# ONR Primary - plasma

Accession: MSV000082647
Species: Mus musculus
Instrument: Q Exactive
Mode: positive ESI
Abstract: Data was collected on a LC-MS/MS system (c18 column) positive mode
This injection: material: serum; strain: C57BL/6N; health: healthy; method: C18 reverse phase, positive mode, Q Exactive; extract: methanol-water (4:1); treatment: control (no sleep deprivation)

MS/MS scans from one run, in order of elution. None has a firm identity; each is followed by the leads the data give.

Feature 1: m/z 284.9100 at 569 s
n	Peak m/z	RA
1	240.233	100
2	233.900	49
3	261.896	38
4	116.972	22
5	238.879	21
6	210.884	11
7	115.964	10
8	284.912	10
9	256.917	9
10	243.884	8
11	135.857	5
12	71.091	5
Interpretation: Reads as inorganic or metal-containing ion.

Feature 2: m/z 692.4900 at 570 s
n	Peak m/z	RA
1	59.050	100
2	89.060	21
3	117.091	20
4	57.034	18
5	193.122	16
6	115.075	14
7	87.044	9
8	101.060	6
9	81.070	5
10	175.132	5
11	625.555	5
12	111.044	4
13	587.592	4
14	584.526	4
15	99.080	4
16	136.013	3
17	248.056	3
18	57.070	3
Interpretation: Small ions: 117.091 C6H13O2+, 115.075 C6H11O2+, 101.060 C5H9O2+, 89.060 C4H9O2+, 87.044 C4H7O2+, 59.050 C3H7O+, 57.034 C3H5O+. Possible markers: 89.060 (polyethylene glycol unit). Ranked ion formulas (unconfirmed): C43H66NO6+, score 0.10.

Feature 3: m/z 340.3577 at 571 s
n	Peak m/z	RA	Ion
1	340.358	100	C22H46NO+ precursor
2	88.076	10	C4H10NO+
3	102.091	6	C5H12NO+
4	57.070	6	C4H9+
5	71.086	2	C5H11+
6	97.101	2	C7H13+
7	74.060	2	C3H8NO+
8	83.086	2	C6H11+
9	116.107	2	C6H14NO+
10	69.070	2	C5H9+
11	95.085	1	C7H11+
12	55.055	1	C4H7+
13	100.076	1	C5H10NO+
14	81.070	1	C6H9+
Interpretation: [M+H]+ of C22H45NO; a weak lead is Docosanamide, CCCCCCCCCCCCCCCCCCCCCC(N)=O or something close to it. Likely class: Fatty Acyls.
Structure candidates for C22H45NO [M+H]+, most likely first: Docosanamide, CCCCCCCCCCCCCCCCCCCCCC(N)=O (65%) | not listed (35%)

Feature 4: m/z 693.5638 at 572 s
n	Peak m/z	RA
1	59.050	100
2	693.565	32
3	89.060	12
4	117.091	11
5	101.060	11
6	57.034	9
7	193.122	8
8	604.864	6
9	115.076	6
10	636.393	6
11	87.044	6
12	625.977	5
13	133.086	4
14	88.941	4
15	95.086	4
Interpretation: Small ions: 117.091 C6H13O2+, 115.076 C6H11O2+, 101.060 C5H9O2+, 89.060 C4H9O2+, 87.044 C4H7O2+, 59.050 C3H7O+, 57.034 C3H5O+. Ranked ion formulas (unconfirmed): C42H77O7+, score 0.29.

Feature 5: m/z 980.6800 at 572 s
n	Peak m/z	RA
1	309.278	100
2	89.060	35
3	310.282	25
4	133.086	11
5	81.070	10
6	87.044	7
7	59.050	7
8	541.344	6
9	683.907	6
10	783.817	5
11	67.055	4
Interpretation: Small ions: 133.086 C6H13O3+, 89.060 C4H9O2+, 87.044 C4H7O2+, 81.070 C6H9+, 59.050 C3H7O+. Possible markers: 89.060 (polyethylene glycol unit).

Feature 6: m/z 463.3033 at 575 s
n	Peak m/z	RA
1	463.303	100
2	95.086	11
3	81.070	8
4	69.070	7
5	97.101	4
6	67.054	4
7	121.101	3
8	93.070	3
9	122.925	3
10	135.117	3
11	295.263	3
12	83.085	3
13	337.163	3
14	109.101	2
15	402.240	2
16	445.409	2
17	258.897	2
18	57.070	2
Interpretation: Small ions: 135.117 C10H15+, 121.101 C9H13+, 109.101 C8H13+, 97.101 C7H13+, 95.086 C7H11+, 93.070 C7H9+, 83.085 C6H11+, 81.070 C6H9+, 69.070 C5H9+, 67.054 C5H7+, 57.070 C4H9+. Ranked ion formulas (unconfirmed): C25H44NaO6+, score 0.20.

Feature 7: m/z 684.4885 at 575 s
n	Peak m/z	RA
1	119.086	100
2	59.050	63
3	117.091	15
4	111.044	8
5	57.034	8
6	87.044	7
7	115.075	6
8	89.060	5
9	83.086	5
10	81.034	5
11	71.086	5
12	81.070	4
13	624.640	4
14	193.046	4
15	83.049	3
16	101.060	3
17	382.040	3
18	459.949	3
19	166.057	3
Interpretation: Small ions: 119.086 C9H11+, 117.091 C6H13O2+, 115.075 C6H11O2+, 111.044 C6H7O2+, 89.060 C4H9O2+, 87.044 C4H7O2+, 83.086 C6H11+, 59.050 C3H7O+, 57.034 C3H5O+. Ranked ion formulas (unconfirmed): C34H70NO12+, score 0.43.

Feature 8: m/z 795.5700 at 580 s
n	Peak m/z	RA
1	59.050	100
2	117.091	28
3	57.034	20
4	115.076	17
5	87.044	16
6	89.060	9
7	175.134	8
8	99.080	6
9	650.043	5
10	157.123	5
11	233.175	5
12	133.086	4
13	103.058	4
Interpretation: Small ions: 117.091 C6H13O2+, 115.076 C6H11O2+, 99.080 C6H11O+, 89.060 C4H9O2+, 87.044 C4H7O2+, 59.050 C3H7O+, 57.034 C3H5O+.

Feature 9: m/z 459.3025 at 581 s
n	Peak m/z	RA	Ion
1	347.177	100	C20H28O3P+
2	291.114	62	C16H20O3P+
3	235.052	58	C12H12O3P+
4	57.070	23	C4H9+
5	117.960	11
6	403.242	11
7	89.060	10
8	348.184	6
9	115.964	6
10	356.318	5
11	63.892	4
12	58.921	4
13	226.843	4
14	57.966	3
Interpretation: C28H44O3P+; most likely C28H43O3P as [M+H]+. No structure assigned. Likely class: Benzene and substituted derivatives.
Structure candidates for C28H43O3P [M+H]+, most likely first: bis(2,4-ditert-butylphenyl) hydrogen phosphite, CC(C)(C)c1ccc(OP(O)Oc2ccc(C(C)(C)C)cc2C(C)(C)C)c(C(C)(C)C)c1 (29%) | bis(3,5-ditert-butylphenyl) hydrogen phosphite, CC(C)(C)c1cc(OP(O)Oc2cc(C(C)(C)C)cc(C(C)(C)C)c2)cc(C(C)(C)C)c1 (3%) | bis(3,4-ditert-butylphenyl) hydrogen phosphite, CC(C)(C)c1ccc(OP(O)Oc2ccc(C(C)(C)C)c(C(C)(C)C)c2)cc1C(C)(C)C (3%) | not listed (65%)

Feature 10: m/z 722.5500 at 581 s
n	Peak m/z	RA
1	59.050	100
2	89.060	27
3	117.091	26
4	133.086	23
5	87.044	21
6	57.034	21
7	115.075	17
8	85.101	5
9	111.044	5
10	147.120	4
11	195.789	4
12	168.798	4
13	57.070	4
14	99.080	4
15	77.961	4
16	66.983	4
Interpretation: Small ions: 133.086 C6H13O3+, 117.091 C6H13O2+, 115.075 C6H11O2+, 111.044 C6H7O2+, 89.060 C4H9O2+, 87.044 C4H7O2+, 85.101 C6H13+, 59.050 C3H7O+, 57.034 C3H5O+. Possible markers: 133.086 (polyethylene glycol unit), 89.060 (polyethylene glycol unit).

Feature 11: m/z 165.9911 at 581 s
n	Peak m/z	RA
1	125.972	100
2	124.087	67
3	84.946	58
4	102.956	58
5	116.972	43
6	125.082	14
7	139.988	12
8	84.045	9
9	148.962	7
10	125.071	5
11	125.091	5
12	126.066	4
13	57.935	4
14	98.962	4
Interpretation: Reads as inorganic or metal-containing ion.

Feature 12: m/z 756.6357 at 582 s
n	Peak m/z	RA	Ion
1	227.128	100	C12H19O4+
2	59.050	82	C3H7O+
3	483.367	76	C28H51O6+
4	125.096	38	C8H13O+
5	189.112	32	C9H17O4+
6	95.086	29	C7H11+
7	97.101	28	C7H13+
8	57.070	27	C4H9+
9	71.086	25	C5H11+
10	551.503	23	C35H67O4+
11	83.086	22	C6H11+
12	81.070	20	C6H9+
13	117.091	20	C6H13O2+
14	67.055	18	C5H7+
15	109.101	15	C8H13+
16	87.044	11	C4H7O2+
17	57.034	11	C3H5O+
18	101.060	11	C5H9O2+
19	85.101	8	C6H13+
20	55.055	8	C4H7+
21	133.086	8
22	171.102	7	C9H15O3+
Interpretation: Tentative composition C44H86NO8+.

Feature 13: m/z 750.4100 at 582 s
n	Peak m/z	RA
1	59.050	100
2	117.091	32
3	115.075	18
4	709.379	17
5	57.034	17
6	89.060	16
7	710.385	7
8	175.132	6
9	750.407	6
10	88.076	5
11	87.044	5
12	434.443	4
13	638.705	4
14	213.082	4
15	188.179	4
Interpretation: Small ions: 117.091 C6H13O2+, 115.075 C6H11O2+, 89.060 C4H9O2+, 88.076 C4H10NO+, 87.044 C4H7O2+, 59.050 C3H7O+, 57.034 C3H5O+. Possible markers: 89.060 (polyethylene glycol unit).

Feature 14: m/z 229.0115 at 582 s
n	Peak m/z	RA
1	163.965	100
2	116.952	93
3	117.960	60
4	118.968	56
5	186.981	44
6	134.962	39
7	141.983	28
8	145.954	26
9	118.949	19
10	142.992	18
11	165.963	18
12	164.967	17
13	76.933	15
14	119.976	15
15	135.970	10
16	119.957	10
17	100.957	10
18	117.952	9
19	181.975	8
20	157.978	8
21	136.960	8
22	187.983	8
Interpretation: Reads as inorganic or metal-containing ion.

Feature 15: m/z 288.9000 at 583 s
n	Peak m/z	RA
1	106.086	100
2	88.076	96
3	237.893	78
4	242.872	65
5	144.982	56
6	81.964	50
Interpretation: Reads as inorganic or metal-containing ion.

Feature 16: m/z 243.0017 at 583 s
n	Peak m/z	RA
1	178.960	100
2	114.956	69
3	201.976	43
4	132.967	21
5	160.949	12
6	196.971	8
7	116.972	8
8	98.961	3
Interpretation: Reads as inorganic or metal-containing ion.

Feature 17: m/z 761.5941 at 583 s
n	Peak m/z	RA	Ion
1	59.050	100	C3H7O+
2	761.587	36	C44H82NaO8+ precursor
3	309.279	24	C20H37O2+
4	57.034	22	C3H5O+
5	211.094	17	C9H16NaO4+
6	117.091	17	C6H13O2+
7	87.044	17	C4H7O2+
8	57.070	9	C4H9+
9	115.075	8	C6H11O2+
10	71.086	8	C5H11+
11	505.344	7
12	89.060	7
13	109.101	6	C8H13+
14	600.602	6
15	175.133	6	C9H19O3+
16	99.081	5	C6H11O+
17	621.717	5
18	280.040	5
19	241.863	4
20	312.995	4
21	60.053	4
22	73.913	4
Interpretation: Tentative composition C44H82NaO8+.

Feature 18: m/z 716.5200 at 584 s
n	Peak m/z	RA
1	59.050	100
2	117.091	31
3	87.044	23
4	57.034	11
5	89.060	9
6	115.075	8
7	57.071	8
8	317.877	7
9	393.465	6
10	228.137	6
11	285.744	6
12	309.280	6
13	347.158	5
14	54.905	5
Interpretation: Tentatively PPG (12), CC(O)COC(C)COC(C)COC(C)COC(C)COC(C)COC(C)COC(C)COC(C)COC(C)COC(C)COC(C)CO (C36H74O13, [M+H]+). The selected precursor is its M+1 isotope peak.

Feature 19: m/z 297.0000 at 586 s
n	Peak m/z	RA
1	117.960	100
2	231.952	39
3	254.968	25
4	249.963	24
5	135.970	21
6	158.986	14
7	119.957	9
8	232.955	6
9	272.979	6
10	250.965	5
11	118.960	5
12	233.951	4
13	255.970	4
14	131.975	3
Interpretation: Reads as inorganic or metal-containing ion.

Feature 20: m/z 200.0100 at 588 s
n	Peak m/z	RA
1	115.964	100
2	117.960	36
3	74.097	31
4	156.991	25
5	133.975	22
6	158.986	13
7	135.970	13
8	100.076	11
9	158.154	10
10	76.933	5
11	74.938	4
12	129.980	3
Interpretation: Reads as inorganic or metal-containing ion.

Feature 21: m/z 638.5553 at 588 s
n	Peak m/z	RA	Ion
1	59.050	100	C3H7O+
2	57.070	62	C4H9+
3	71.086	50	C5H11+
4	85.101	39	C6H13+
5	117.091	16	C6H13O2+
6	117.960	8
7	555.590	8
8	105.986	7
9	255.268	7	C17H35O+
10	81.100	6
11	323.903	6
12	76.956	6
Interpretation: C35H76NO8+; most likely C35H72O8 as [M+NH4]+. No structure assigned. Likely class: Organooxygen compounds.
Structure candidates for C35H72O8 [M+NH4]+, most likely first: CCCCCCCCCCCCCCOCC(C)OCC(C)OCC(C)OCC(C)OCC(C)OCC(C)OCC(C)O (in silico) (16%) | not listed (84%)

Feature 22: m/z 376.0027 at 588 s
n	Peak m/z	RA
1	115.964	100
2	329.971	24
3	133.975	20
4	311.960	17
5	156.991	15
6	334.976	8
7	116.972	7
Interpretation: Reads as inorganic or metal-containing ion.
